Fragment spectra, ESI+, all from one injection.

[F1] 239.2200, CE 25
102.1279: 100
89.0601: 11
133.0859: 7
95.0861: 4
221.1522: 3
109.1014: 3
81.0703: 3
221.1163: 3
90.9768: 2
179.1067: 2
Small ions: 102.1279 C6H16N+. Retention time: 20.9 min.

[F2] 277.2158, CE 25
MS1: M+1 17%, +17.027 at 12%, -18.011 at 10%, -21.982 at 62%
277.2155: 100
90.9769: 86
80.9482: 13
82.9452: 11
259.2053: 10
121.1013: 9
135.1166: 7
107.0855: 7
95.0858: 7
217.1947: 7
Ion formula C18H29O2+; adduct and structure open. May be an in-source fragment. Retention time: 20.9 min.

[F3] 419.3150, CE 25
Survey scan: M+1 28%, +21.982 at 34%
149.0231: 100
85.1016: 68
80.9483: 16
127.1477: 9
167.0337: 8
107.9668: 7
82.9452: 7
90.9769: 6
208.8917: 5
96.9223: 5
Tentatively Diisononyl phthalate, CC(C)CCCCCCOC(=O)c1ccccc1C(=O)OCCCCCCC(C)C or a related isomer (C26H42O4, [M+H]+). (p = 0.62). Retention time: 20.8 min.
Assigned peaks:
  85.1016 C6H13+
  127.1477 C9H19+
  149.0231 C8H5O3+
  167.0337 C8H7O4+
Chance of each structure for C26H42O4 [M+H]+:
  Diisononyl phthalate, CC(C)CCCCCCOC(=O)c1ccccc1C(=O)OCCCCCCC(C)C 62%
  Bis(3,5,5-trimethylhexyl) phthalate, CC(CCOC(=O)c1ccccc1C(=O)OCCC(C)CC(C)(C)C)CC(C)(C)C 4%
  none of these 34%

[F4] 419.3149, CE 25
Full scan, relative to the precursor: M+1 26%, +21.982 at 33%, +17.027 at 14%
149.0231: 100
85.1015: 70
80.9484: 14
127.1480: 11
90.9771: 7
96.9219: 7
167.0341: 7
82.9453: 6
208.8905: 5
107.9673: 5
Tentatively Diisononyl phthalate, CC(C)CCCCCCOC(=O)c1ccccc1C(=O)OCCCCCCC(C)C or a related isomer (C26H42O4, [M+H]+). (p = 0.62). Retention time: 20.9 min.
Assigned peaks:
  85.1015 C6H13+
  127.1480 C9H19+
  149.0231 C8H5O3+
  167.0341 C8H7O4+
Chance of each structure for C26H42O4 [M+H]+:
  Diisononyl phthalate, CC(C)CCCCCCOC(=O)c1ccccc1C(=O)OCCCCCCC(C)C 62%
  Bis(3,5,5-trimethylhexyl) phthalate, CC(CCOC(=O)c1ccccc1C(=O)OCCC(C)CC(C)(C)C)CC(C)(C)C 4%
  none of these 34%

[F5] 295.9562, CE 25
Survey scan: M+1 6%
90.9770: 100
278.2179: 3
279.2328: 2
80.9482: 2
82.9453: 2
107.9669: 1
Reads as inorganic or metal-containing ion. (p = 0.80). Retention time: 21.0 min.

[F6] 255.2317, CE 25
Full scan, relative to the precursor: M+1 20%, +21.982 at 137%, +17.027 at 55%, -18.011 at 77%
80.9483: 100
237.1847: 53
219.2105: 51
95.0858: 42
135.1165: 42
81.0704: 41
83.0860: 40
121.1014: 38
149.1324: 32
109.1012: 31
Ion formula C16H31O2+; adduct and structure open. (p = 1.00). Retention time: 21.0 min.
Assigned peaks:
  81.0704 C6H9+
  83.0860 C6H11+
  95.0858 C7H11+
  109.1012 C8H13+
  121.1014 C9H13+
  135.1165 C10H15+
  219.2105 C16H27+ (2 H2O lost)

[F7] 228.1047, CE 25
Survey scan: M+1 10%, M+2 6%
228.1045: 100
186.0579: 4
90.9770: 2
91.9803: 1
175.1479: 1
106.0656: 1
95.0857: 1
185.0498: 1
Neutral losses: C3H6 to 186.0579. Small ions: 106.0656 C7H8N+, 95.0857 C7H11+. Retention time: 20.9 min.

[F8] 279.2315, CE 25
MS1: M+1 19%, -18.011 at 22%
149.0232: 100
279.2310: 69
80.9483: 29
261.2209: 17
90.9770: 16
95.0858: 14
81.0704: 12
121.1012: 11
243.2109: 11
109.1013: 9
Ion formula C18H31O2+; adduct and structure open. Retention time: 21.0 min.

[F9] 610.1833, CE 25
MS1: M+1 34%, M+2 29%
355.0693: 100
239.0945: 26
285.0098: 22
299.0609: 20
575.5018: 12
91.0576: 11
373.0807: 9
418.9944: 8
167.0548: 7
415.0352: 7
Reads as siloxane background ion. (p = 0.95). Retention time: 20.9 min.

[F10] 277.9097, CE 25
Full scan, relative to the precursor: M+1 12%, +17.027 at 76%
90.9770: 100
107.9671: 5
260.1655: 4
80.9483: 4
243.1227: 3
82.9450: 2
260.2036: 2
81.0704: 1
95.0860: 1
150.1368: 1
Reads as inorganic or metal-containing ion. (p = 0.80). Retention time: 20.9 min.

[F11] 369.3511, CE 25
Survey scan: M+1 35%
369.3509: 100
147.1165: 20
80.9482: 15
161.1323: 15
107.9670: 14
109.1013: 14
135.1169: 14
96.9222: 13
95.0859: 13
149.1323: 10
Tentatively Cholesterol, CC(C)CCCC(C)C1CCC2C3CC=C4CC(O)CCC4(C)C3CCC12C (C27H46O, [M+H-H2O]+). (p = 0.58). Retention time: 20.9 min.
Assigned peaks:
  95.0859 C7H11+
  109.1013 C8H13+
  135.1169 C10H15+
  147.1165 C11H15+
  149.1323 C11H17+
  161.1323 C12H17+
  369.3509 C27H45+ (precursor)
Chance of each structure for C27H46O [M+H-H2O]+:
  Cholesterol, CC(C)CCCC(C)C1CCC2C3CC=C4CC(O)CCC4(C)C3CCC12C 58%
  none of these 42%

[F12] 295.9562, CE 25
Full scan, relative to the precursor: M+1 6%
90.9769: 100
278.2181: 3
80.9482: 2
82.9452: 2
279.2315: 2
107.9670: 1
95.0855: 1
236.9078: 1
Reads as inorganic or metal-containing ion. (p = 0.80). Retention time: 20.8 min.

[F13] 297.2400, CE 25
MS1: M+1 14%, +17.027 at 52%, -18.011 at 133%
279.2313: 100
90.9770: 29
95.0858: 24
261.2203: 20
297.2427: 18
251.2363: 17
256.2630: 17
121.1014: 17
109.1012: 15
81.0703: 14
Neutral losses: H2O to 279.2313, 2 H2O to 261.2203, CH2O2 to 251.2363. Small ions: 95.0858 C7H11+, 81.0703 C6H9+. Retention time: 20.8 min.

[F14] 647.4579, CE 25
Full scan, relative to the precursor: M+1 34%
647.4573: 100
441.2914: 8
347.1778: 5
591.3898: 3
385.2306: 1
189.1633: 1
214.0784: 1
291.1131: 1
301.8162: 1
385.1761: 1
Tentatively Irgafos 168, CC(C)(C)c1ccc(OP(Oc2ccc(C(C)(C)C)cc2C(C)(C)C)Oc2ccc(C(C)(C)C)cc2C(C)(C)C)c(C(C)(C)C)c1 or a related isomer (C42H63O3P, [M+H]+). (p = 0.52). Retention time: 20.9 min.
Assigned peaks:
  189.1633 C14H21+
  214.0784 C17H10+•
  347.1778 C20H28O3P+
  647.4573 C42H64O3P+ (precursor)
Chance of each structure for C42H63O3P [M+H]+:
  Irgafos 168, CC(C)(C)c1ccc(OP(Oc2ccc(C(C)(C)C)cc2C(C)(C)C)Oc2ccc(C(C)(C)C)cc2C(C)(C)C)c(C(C)(C)C)c1 39%
  tris(3,5-ditert-butylphenyl) phosphite, CC(C)(C)c1cc(OP(Oc2cc(C(C)(C)C)cc(C(C)(C)C)c2)Oc2cc(C(C)(C)C)cc(C(C)(C)C)c2)cc(C(C)(C)C)c1 7%
  none of these 54%

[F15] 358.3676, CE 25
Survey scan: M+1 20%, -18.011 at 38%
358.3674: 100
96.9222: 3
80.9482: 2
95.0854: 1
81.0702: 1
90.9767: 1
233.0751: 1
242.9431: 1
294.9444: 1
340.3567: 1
Small ions: 95.0854 C7H11+, 81.0702 C6H9+. Retention time: 20.9 min.

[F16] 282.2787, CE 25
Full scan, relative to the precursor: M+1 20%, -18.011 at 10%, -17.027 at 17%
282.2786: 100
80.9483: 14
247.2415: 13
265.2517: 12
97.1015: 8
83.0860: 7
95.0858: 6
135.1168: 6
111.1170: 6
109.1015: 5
Ion formula C18H36NO+; adduct and structure open. (p = 1.00). Retention time: 20.9 min.
Assigned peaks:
  83.0860 C6H11+
  95.0858 C7H11+
  97.1015 C7H13+
  109.1015 C8H13+
  111.1170 C8H15+
  135.1168 C10H15+
  247.2415 C18H31+ (H2O + NH3 lost)
  282.2786 C18H36NO+ (precursor)

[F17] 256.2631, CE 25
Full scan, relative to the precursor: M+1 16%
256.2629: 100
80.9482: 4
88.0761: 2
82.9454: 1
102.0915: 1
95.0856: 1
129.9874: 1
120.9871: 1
Best ion formula, uncertain: C16H34NO+. Retention time: 20.9 min.

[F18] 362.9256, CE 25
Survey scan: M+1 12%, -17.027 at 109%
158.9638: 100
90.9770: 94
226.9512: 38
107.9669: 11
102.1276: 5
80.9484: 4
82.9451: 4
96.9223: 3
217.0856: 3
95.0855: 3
Reads as salt cluster ion (C5H5O10Na6+). (p = 0.94). Retention time: 21.0 min.

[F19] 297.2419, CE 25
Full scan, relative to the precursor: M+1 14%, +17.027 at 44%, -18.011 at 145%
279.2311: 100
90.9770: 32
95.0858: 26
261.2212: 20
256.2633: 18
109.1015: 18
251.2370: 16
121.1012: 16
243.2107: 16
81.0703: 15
Ion formula C18H33O3+; adduct and structure open. (p = 1.00). Retention time: 20.9 min.
Assigned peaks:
  81.0703 C6H9+
  95.0858 C7H11+
  109.1015 C8H13+
  121.1012 C9H13+
  243.2107 C18H27+ (3 H2O lost)
  251.2370 C17H31O+ (CH2O2 lost)
  261.2212 C18H29O+ (2 H2O lost)

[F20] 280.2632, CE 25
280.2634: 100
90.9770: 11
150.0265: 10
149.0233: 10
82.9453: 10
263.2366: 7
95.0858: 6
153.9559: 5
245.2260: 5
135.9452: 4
Ion formula C18H34NO+; adduct and structure open. Another ion of the same compound would help confirm this. The spectrum may be mixed. Retention time: 20.9 min.

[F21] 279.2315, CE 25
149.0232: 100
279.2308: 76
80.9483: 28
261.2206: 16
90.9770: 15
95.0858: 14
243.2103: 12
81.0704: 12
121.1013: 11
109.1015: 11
Ion formula C18H31O2+; adduct and structure open. The spectrum may be mixed. Retention time: 20.9 min.

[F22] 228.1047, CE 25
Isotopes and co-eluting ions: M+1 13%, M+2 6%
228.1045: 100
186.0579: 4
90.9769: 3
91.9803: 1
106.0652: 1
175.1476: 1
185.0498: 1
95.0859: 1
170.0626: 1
Neutral losses: C3H6 to 186.0579. Small ions: 106.0652 C7H8N+, 95.0859 C7H11+. Retention time: 20.8 min.

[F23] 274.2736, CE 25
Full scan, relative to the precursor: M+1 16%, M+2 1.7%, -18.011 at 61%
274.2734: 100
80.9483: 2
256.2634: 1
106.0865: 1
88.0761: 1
Ion formula C16H36NO2+; adduct and structure open. (p = 0.94). Retention time: 20.9 min.
Assigned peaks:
  88.0761 C4H10NO+
  106.0865 C4H12NO2+
  256.2634 C16H34NO+ (H2O lost)
  274.2734 C16H36NO2+ (precursor)
Chance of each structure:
  Palmitic acid, CCCCCCCCCCCCCCCC(=O)O as [M+NH4]+ 30%
  Lauryldiethanolamine, CCCCCCCCCCCCN(CCO)CCO as [M+H]+ 21%
  Methyl pentadecanoate, CCCCCCCCCCCCCCC(=O)OC as [M+NH4]+ 4%
  none of these 45%

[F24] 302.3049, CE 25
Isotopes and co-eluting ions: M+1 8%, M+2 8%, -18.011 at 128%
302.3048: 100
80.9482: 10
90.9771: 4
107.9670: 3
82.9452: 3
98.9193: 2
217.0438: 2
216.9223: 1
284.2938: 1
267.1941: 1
Unknown. Retention time: 20.9 min.

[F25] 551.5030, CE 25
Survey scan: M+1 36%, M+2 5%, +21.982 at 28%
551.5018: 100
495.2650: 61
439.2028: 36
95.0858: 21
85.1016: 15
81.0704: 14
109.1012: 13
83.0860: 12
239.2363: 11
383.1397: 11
Ion formula C35H67O4+; adduct and structure open. Retention time: 20.9 min.

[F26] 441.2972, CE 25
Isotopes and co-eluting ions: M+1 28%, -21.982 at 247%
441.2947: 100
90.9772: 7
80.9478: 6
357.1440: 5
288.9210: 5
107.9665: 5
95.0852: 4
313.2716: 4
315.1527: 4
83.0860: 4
Small ions: 95.0852 C7H11+, 83.0860 C6H11+. Retention time: 20.9 min.

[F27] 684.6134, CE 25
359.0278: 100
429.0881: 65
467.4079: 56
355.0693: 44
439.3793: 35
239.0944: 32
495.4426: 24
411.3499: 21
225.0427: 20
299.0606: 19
Reads as siloxane background ion. (p = 0.95) The spectrum may be mixed. Retention time: 20.9 min.

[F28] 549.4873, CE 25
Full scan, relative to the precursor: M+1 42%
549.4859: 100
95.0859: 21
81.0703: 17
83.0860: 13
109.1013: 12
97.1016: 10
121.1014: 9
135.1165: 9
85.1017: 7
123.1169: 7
Ion C35H65O4+, likely [M+H-H2O]+ of C35H66O5; structure open. (p = 0.89). Retention time: 20.9 min.
Assigned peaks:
  81.0703 C6H9+
  83.0860 C6H11+
  85.1017 C6H13+
  95.0859 C7H11+
  97.1016 C7H13+
  109.1013 C8H13+
  121.1014 C9H13+
  123.1169 C9H15+
  135.1165 C10H15+
  549.4859 C35H65O4+ (precursor)

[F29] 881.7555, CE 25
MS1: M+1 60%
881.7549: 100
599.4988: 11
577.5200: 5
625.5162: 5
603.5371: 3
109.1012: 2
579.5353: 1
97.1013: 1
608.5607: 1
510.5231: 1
Ion formula C55H102NaO6+; adduct and structure open. Class: Glycerolipids. (p = 0.98). Retention time: 21.0 min.
Assigned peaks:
  97.1013 C7H13+
  109.1012 C8H13+
  577.5200 C37H69O4+
  579.5353 C37H71O4+
  603.5371 C39H71O4+
  625.5162 C39H70NaO4+
  881.7549 C55H102NaO6+ (precursor)

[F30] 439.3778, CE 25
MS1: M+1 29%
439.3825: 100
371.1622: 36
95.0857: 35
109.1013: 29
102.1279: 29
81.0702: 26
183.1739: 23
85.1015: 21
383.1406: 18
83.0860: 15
Small ions: 109.1013 C8H13+, 102.1279 C6H16N+, 95.0857 C7H11+, 85.1015 C6H13+, 83.0860 C6H11+, 81.0702 C6H9+. Retention time: 20.9 min.

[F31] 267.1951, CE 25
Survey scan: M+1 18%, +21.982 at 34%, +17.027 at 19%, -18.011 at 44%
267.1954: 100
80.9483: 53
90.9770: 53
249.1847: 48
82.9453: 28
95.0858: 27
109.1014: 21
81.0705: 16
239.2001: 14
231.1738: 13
Ion formula C16H27O3+; adduct and structure open. (p = 0.95). Retention time: 20.9 min.
Assigned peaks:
  81.0705 C6H9+
  95.0858 C7H11+
  109.1014 C8H13+
  231.1738 C16H23O+ (2 H2O lost)
  239.2001 C15H27O2+ (CO lost)
  249.1847 C16H25O2+ (H2O lost)
  267.1954 C16H27O3+ (precursor)

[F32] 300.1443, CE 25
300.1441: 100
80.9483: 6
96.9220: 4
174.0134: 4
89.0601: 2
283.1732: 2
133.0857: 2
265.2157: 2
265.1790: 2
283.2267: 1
Small ions: 133.0857 C6H13O3+, 89.0601 C4H9O2+. Possible markers: 133.0857 (polyethylene glycol unit), 89.0601 (polyethylene glycol unit). The spectrum may be mixed. Retention time: 20.9 min.

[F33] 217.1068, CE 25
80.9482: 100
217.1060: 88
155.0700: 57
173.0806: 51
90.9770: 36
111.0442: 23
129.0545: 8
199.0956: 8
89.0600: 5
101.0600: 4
Ion C10H17O5+, likely [M+H]+ of C10H16O5; structure open. The spectrum may be mixed. Retention time: 20.9 min.

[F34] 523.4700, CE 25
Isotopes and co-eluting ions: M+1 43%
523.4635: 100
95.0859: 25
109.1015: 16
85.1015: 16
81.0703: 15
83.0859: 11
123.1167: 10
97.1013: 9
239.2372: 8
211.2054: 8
Ranked ion formulas (unconfirmed): C33H63O4+ (score 0.71, explains 64%). Top candidate: [M+H]+ of C33H62O4. Under C33H63O4+: peaks explained: 239.2372 C16H31O+, 211.2054 C14H27O+, 123.1167 C9H15+, 109.1015 C8H13+, 97.1013 C7H13+, 95.0859 C7H11+, 85.1015 C6H13+, 83.0859 C6H11+, 81.0703 C6H9+. Retention time: 20.9 min.

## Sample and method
Source: Homo sapiens
Instrument: ABI Sciex 6600 TripleTOF
Strain: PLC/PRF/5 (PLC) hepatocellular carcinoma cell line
Genotype: circLARP2 knockout
Material: Cultured cells
Sample: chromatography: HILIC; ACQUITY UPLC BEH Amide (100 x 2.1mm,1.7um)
Study: A Mammalian Conserved Circular RNA CircLARP2 Regulates Hepatocellular Carcinoma Metastasis and Lipid Metabolism (Part 1)
Repository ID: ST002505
